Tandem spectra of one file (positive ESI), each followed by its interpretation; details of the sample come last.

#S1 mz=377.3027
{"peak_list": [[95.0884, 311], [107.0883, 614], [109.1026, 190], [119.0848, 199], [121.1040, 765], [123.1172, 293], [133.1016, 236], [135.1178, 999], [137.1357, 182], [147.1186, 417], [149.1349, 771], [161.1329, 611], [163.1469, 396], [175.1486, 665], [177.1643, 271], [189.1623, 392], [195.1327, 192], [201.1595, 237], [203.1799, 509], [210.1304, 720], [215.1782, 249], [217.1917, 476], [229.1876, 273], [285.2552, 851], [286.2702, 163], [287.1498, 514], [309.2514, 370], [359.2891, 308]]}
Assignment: Tentative composition C24H41O3+. May be an in-source fragment. Much of the strong signal is not assigned to this ion. RT = 7.1 min

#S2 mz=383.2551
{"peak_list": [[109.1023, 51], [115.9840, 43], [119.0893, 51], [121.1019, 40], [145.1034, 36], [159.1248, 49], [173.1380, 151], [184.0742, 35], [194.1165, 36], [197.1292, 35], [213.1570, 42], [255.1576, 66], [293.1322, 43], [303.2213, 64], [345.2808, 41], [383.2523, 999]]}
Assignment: Fragments with one fitting formula: 121.1019 C9H13+, 109.1023 C8H13+. RT = 5.8 min

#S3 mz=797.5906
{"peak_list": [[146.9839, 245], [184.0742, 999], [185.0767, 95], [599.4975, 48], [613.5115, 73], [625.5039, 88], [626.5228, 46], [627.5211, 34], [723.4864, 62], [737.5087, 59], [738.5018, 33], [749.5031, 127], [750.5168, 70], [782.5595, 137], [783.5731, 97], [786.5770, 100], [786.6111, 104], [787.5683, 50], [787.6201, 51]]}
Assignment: Tentative composition C45H83NO8P+. What was isolated is the M+1 isotope of that ion. RT = 11.2 min

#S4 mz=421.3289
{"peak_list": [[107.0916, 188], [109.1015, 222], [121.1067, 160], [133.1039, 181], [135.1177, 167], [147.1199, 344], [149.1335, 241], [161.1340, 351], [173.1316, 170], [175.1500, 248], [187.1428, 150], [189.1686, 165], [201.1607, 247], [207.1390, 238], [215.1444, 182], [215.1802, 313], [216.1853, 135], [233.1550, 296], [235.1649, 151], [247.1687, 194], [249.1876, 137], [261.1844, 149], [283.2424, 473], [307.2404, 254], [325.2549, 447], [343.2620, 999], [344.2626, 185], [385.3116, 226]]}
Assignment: Ion C26H45O4+, likely [M+H]+ of C26H44O4; structure open. RT = 6.8 min

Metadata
Source given for the study: animalia
Acquired on: maXis
Preparation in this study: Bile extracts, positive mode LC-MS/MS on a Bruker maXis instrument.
Method: positive mode LC-MS/MS, maXis
Material: bile
Study: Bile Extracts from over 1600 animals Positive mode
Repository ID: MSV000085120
